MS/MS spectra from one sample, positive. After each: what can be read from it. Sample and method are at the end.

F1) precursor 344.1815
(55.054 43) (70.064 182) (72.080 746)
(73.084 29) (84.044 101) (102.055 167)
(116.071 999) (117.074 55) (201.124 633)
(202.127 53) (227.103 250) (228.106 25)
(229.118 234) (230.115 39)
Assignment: [M+H]+ of C15H25N3O6; a weak lead is Glu-Val-Pro, CC(C)C(NC(=O)C(N)CCC(=O)O)C(=O)N1CCCC1C(=O)O or something close to it. Likely class: Carboxylic acids and derivatives. Estimated probability 0.56. Retention 5.6 min.
Fragment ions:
- 229.118: C10H17N2O4+
- 227.103: C10H15N2O4+
- 201.124: C9H17N2O3+
- 116.071: C5H10NO2+
- 102.055: C4H8NO2+
- 84.044: C4H6NO+
- 72.080: C4H10N+
- 70.064: C4H8N+
- 55.054: C4H7+
Possible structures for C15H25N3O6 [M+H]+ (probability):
- Glu-Val-Pro, CC(C)C(NC(=O)C(N)CCC(=O)O)C(=O)N1CCCC1C(=O)O 0.56
- none of these 0.44

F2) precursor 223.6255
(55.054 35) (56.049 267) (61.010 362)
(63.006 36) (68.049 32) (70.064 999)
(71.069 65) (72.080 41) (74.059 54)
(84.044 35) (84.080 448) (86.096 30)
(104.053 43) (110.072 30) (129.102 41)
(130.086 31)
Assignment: Unknown. Retention 5.7 min.

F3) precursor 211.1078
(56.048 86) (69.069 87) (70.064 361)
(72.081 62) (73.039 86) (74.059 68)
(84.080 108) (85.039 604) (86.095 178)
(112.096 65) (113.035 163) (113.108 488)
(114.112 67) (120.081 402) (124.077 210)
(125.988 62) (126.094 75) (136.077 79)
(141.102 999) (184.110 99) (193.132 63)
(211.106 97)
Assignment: Likely formula C10H14N2O3 ([M+H]+, ion C10H15N2O3+). Estimated probability 0.81. Retention 5.7 min.
Fragment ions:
- 211.106: C10H15N2O3+ (precursor)
- 141.102: C7H13N2O+ (loss of C3H2O2)
- 124.077: C7H10NO+ (loss of C3H5NO2)
- 120.081: C8H10N+ (loss of C2H5NO3)
- 113.108: C6H13N2+ (loss of C4H2O3)
- 113.035: C4H5N2O2+ (loss of C6H10O)
- 85.039: C3H5N2O+
- 73.039: C2H5N2O+
- 72.081: C4H10N+

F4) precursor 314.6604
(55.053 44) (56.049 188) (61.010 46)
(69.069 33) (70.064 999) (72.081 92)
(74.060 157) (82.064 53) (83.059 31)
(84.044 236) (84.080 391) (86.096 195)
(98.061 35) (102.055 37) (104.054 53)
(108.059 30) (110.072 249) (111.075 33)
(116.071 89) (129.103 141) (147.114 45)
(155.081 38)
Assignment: Fragments with one fitting formula: 86.096 C5H12N+, 84.080 C5H10N+, 84.044 C4H6NO+, 74.060 C3H8NO+, 72.081 C4H10N+, 56.049 C3H6N+. Often a marker: 86.096 (leucine or isoleucine immonium), 84.080 (lysine or pipecolate immonium), 84.044 (glutamate or glutamine fragment); isomers are possible. Retention 5.6 min.

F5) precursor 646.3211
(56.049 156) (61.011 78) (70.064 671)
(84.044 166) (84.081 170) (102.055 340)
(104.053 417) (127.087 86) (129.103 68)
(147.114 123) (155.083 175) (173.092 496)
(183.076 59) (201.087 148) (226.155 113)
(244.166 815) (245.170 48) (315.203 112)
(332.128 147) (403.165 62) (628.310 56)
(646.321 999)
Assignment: [M+H]+ of C27H47N7O9S; a weak lead is CSCCC(NC(=O)C(C)NC(=O)C(N)CCC(=O)O)C(=O)NC(C)C(=O)N1CCCC1C(=O)NC(CCCCN)C(=O)O or something close to it. Likely class: Polypeptides. Estimated probability 0.58. Retention 5.6 min.
Fragment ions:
- 646.321: C27H48N7O9S+ (precursor)
- 403.165: C16H27N4O6S+
- 315.203: C14H27N4O4+
- 244.166: C11H22N3O3+
- 226.155: C11H20N3O2+
- 201.087: C8H13N2O4+
- 183.076: C8H11N2O3+
- 173.092: C7H13N2O3+
- 147.114: C6H15N2O2+
- 129.103: C6H13N2O+
- 127.087: C6H11N2O+
- 104.053: C4H10NS+
- 102.055: C4H8NO2+
- 84.081: C5H10N+
- 84.044: C4H6NO+
- 70.064: C4H8N+
- 61.011: C2H5S+
- 56.049: C3H6N+
Possible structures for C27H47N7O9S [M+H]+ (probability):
- CSCCC(NC(=O)C(C)NC(=O)C(N)CCC(=O)O)C(=O)NC(C)C(=O)N1CCCC1C(=O)NC(CCCCN)C(=O)O 0.58
- none of these 0.42

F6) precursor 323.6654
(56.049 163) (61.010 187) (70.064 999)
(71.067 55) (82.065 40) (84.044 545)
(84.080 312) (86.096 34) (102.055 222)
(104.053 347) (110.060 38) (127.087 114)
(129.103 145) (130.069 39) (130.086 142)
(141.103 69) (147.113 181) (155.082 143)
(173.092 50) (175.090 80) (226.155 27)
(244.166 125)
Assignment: Fragments with one fitting formula: 102.055 C4H8NO2+, 84.080 C5H10N+, 56.049 C3H6N+. Often a marker: 84.080 (lysine or pipecolate immonium); isomers are possible. Retention 5.5 min.

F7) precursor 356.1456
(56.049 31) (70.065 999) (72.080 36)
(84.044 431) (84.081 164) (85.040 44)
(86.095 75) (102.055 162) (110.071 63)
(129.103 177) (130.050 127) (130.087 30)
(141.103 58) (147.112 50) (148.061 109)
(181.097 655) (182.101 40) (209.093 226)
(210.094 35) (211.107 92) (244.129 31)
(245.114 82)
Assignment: Likely formula C15H21N3O7 ([M+H]+, ion C15H22N3O7+). Likely class: Polypeptides. Estimated probability 0.88. Retention 5.6 min.
Fragment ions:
- 245.114: C10H17N2O5+
- 209.093: C10H13N2O3+
- 181.097: C9H13N2O2+
- 148.061: C5H10NO4+
- 147.112: C6H15N2O2+
- 141.103: C7H13N2O+
- 130.050: C5H8NO3+
- 129.103: C6H13N2O+
- 110.071: C5H8N3+
- 102.055: C4H8NO2+
- 85.040: C3H5N2O+
- 84.081: C5H10N+
- 84.044: C4H6NO+
- 70.065: C4H8N+
Possible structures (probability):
- O=C(O)CCC(NC(=O)C1CCCN1C(=O)C1CCC(=O)N1)C(=O)O as [M+H]+ (in silico) 0.18
- Glu-Pro-Glu, NC(CCC(=O)O)C(=O)N1CCCC1C(=O)NC(CCC(=O)O)C(=O)O as [M+H-H2O]+ 0.04
- none of these 0.78

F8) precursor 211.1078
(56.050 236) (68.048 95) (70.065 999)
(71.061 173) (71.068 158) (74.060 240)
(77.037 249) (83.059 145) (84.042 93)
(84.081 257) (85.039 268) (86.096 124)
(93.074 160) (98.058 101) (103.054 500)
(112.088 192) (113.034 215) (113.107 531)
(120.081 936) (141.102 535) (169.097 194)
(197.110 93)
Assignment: Best ion formula, uncertain: C10H15N2O3+. Estimated probability 0.71. Retention 5.6 min.
Fragment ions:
- 169.097: C8H13N2O2+ (loss of C2H2O)
- 141.102: C7H13N2O+ (loss of C3H2O2)
- 120.081: C8H10N+ (loss of C2H5NO3)
- 113.107: C6H13N2+ (loss of C4H2O3)
- 113.034: C4H5N2O2+ (loss of C6H10O)
- 103.054: C8H7+
- 86.096: C5H12N+
- 85.039: C3H5N2O+
- 84.081: C5H10N+
- 74.060: C3H8NO+
- 71.061: C3H7N2+
- 70.065: C4H8N+
- 56.050: C3H6N+

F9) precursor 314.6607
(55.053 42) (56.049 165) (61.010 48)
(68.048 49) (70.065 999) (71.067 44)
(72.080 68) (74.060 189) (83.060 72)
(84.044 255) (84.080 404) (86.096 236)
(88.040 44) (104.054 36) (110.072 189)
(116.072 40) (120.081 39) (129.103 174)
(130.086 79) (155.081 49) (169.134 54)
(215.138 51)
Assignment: Fragments with one fitting formula: 84.080 C5H10N+, 84.044 C4H6NO+, 83.060 C4H7N2+, 74.060 C3H8NO+, 72.080 C4H10N+, 70.065 C4H8N+. Often a marker: 84.080 (lysine or pipecolate immonium), 84.044 (glutamate or glutamine fragment), 70.065 (proline immonium); isomers are possible. Retention 5.6 min.

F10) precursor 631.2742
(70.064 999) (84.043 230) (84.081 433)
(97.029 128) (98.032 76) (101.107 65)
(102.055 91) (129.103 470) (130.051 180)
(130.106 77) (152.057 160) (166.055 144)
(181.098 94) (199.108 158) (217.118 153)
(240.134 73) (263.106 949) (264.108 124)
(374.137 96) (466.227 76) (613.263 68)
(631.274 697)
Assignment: Likely formula C26H42N6O10S ([M+H]+, ion C26H43N6O10S+). Estimated probability 0.82. Retention 5.6 min.
Fragment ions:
- 631.274: C26H43N6O10S+ (precursor)
- 217.118: C9H17N2O4+
- 199.108: C9H15N2O3+
- 181.098: C9H13N2O2+
- 166.055: C8H10N2S+•
- 152.057: C5H6N5O+
- 130.051: C5H8NO3+
- 129.103: C6H13N2O+
- 102.055: C4H8NO2+
- 101.107: C5H13N2+
- 97.029: C5H5O2+
- 84.081: C5H10N+
- 70.064: C4H8N+
Possible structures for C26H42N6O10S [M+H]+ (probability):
- CS(=O)CCC(NC(=O)C1CCCN1C(=O)C(CCC(=O)O)NC(=O)C(CCCCN)NC(=O)C1CCC(=O)N1)C(=O)O (in silico) 0.11
- none of these 0.89

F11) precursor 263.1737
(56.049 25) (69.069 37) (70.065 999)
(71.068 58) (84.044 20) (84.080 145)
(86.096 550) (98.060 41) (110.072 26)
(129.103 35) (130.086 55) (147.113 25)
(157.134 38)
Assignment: Fragments with one fitting formula: 130.086 C6H12NO2+, 86.096 C5H12N+, 84.080 C5H10N+, 70.065 C4H8N+. Often a marker: 86.096 (leucine or isoleucine immonium), 70.065 (proline immonium); isomers are possible. Retention 5.6 min.

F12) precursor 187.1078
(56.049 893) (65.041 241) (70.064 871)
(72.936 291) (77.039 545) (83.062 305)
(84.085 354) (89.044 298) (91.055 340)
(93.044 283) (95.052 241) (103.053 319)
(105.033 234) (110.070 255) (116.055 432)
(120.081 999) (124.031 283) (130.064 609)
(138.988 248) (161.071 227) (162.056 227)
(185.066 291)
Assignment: Best ion formula, uncertain: C8H15N2O3+. Retention 5.6 min.

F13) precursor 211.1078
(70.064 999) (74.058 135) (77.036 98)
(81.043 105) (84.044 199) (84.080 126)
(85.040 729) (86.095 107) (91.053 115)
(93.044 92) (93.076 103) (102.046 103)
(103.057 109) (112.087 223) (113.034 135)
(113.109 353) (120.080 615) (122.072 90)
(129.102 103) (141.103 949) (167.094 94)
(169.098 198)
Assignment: Best ion formula, uncertain: C10H15N2O3+. Likely class: Carboxylic acids and derivatives. Estimated probability 0.71. Retention 5.6 min.
Fragment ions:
- 169.098: C8H13N2O2+ (loss of C2H2O)
- 141.103: C7H13N2O+ (loss of C3H2O2)
- 129.102: C6H13N2O+ (loss of C4H2O2)
- 120.080: C8H10N+ (loss of C2H5NO3)
- 113.034: C4H5N2O2+ (loss of C6H10O)
- 102.046: C8H6+•
- 93.044: C5H5N2+
- 85.040: C3H5N2O+
- 84.080: C5H10N+
- 84.044: C4H6NO+
- 70.064: C4H8N+

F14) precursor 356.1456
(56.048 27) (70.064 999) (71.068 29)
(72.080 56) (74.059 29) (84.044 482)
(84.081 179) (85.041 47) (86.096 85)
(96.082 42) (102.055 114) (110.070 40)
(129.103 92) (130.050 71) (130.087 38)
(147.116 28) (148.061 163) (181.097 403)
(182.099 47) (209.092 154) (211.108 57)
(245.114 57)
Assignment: Likely formula C15H21N3O7 ([M+H]+, ion C15H22N3O7+). Estimated probability 0.89. Retention 5.6 min.
Fragment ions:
- 245.114: C10H17N2O5+
- 211.108: C10H15N2O3+
- 209.092: C10H13N2O3+
- 181.097: C9H13N2O2+
- 148.061: C5H10NO4+
- 130.050: C5H8NO3+
- 129.103: C6H13N2O+
- 102.055: C4H8NO2+
- 86.096: C5H12N+
- 85.041: C3H5N2O+
- 84.081: C5H10N+
- 84.044: C4H6NO+
- 72.080: C4H10N+
- 70.064: C4H8N+
Possible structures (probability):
- O=C(O)CCC(NC(=O)C1CCCN1C(=O)C1CCC(=O)N1)C(=O)O as [M+H]+ (in silico) 0.18
- Glu-Pro-Glu, NC(CCC(=O)O)C(=O)N1CCCC1C(=O)NC(CCC(=O)O)C(=O)O as [M+H-H2O]+ 0.04
- none of these 0.78

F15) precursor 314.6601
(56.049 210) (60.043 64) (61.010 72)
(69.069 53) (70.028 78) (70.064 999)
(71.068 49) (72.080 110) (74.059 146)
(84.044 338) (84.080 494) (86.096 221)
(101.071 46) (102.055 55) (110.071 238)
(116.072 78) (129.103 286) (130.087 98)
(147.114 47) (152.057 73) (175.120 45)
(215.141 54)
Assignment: Fragments with one fitting formula: 110.071 C5H8N3+, 102.055 C4H8NO2+, 86.096 C5H12N+, 84.080 C5H10N+, 84.044 C4H6NO+, 70.028 C3H4NO+, 56.049 C3H6N+. Often a marker: 110.071 (histidine immonium), 86.096 (leucine or isoleucine immonium), 84.080 (lysine or pipecolate immonium); isomers are possible. Retention 5.6 min.

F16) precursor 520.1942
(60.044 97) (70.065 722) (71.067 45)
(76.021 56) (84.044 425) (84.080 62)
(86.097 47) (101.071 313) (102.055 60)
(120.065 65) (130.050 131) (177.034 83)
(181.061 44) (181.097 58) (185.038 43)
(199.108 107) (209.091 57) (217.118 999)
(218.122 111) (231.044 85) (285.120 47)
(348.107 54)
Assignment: Fragments with one fitting formula: 130.050 C5H8NO3+, 120.065 C4H10NO3+, 102.055 C4H8NO2+, 101.071 C4H9N2O+, 84.080 C5H10N+, 70.065 C4H8N+, 60.044 C2H6NO+. Often a marker: 70.065 (proline immonium); isomers are possible. Retention 5.6 min.

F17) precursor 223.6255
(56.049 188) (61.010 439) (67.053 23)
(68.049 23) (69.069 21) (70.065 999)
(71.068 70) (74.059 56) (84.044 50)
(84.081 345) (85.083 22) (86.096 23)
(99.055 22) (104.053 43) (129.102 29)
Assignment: No confident match or formula. Retention 5.7 min.

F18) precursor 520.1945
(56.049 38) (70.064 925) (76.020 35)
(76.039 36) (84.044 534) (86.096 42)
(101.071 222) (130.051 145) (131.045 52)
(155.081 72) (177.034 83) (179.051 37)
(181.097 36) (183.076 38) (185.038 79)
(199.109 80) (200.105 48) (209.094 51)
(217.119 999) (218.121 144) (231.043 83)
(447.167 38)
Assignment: Fragments with one fitting formula: 101.071 C4H9N2O+, 84.044 C4H6NO+. Often a marker: 84.044 (glutamate or glutamine fragment); isomers are possible. Retention 5.6 min.

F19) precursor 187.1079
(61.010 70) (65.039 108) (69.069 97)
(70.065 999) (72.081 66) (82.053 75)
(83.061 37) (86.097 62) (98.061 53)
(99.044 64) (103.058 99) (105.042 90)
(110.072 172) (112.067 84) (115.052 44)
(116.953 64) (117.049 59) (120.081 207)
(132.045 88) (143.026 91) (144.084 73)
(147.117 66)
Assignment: Likely formula C8H14N2O3 ([M+H]+, ion C8H15N2O3+). Likely class: Carboxylic acids and derivatives. Estimated probability 0.87. Retention 5.6 min.
Fragment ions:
- 99.044: C5H7O2+ (loss of C3H8N2O)
- 98.061: C5H8NO+ (loss of C3H7NO2)
- 86.097: C5H12N+
- 72.081: C4H10N+
- 70.065: C4H8N+
- 65.039: C5H5+

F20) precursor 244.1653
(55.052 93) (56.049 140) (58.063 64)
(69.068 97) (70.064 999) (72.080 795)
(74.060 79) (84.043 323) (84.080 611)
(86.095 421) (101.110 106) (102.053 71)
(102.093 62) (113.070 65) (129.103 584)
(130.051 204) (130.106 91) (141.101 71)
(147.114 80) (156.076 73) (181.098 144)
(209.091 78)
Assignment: Likely formula C11H21N3O3 ([M+H]+, ion C11H22N3O3+). This scan alone may not settle the call. Estimated probability 0.78. Retention 5.5 min.
Fragment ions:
- 181.098: C9H13N2O2+ (loss of C2H9NO)
- 129.103: C6H13N2O+
- 84.080: C5H10N+
- 74.060: C3H8NO+
- 72.080: C4H10N+
- 70.064: C4H8N+
- 56.049: C3H6N+
Possible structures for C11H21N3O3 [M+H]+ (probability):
- prolyllysine, NCCCCC(NC(=O)C1CCCN1)C(=O)O 0.13
- Lysylproline, NCCCCC(N)C(=O)N1CCCC1C(=O)O 0.03
- none of these 0.84

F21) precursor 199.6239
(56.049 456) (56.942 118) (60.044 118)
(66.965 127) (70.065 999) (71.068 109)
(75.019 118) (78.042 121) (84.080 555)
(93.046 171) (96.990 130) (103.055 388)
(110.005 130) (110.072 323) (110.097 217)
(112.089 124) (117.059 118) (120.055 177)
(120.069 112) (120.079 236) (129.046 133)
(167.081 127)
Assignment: Unassigned. Retention 5.7 min.

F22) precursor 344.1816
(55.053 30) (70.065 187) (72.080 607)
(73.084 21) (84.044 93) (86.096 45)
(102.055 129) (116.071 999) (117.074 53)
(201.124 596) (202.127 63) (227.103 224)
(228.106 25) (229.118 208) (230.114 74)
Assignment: [M+H]+ of C15H25N3O6; a weak lead is Glu-Val-Pro, CC(C)C(NC(=O)C(N)CCC(=O)O)C(=O)N1CCCC1C(=O)O or something close to it. Likely class: Carboxylic acids and derivatives. Estimated probability 0.55. Retention 5.5 min.
Fragment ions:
- 230.114: C9H16N3O4+
- 229.118: C10H17N2O4+
- 227.103: C10H15N2O4+
- 201.124: C9H17N2O3+
- 116.071: C5H10NO2+
- 102.055: C4H8NO2+
- 86.096: C5H12N+
- 84.044: C4H6NO+
- 72.080: C4H10N+
- 70.065: C4H8N+
Possible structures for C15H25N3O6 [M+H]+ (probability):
- Glu-Val-Pro, CC(C)C(NC(=O)C(N)CCC(=O)O)C(=O)N1CCCC1C(=O)O 0.55
- none of these 0.45

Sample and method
Organism: Pseudomonas aeruginosa
Acquired on: timsTOF Pro
Run details: strain: isolate ZG302383; method: reversed-phase C18 LC-MS, ESI positive, timsTOF Pro; medium: LB medium; time: grown to OD600 about 2; extract: methanol; material: bacterial cell pellet
Study: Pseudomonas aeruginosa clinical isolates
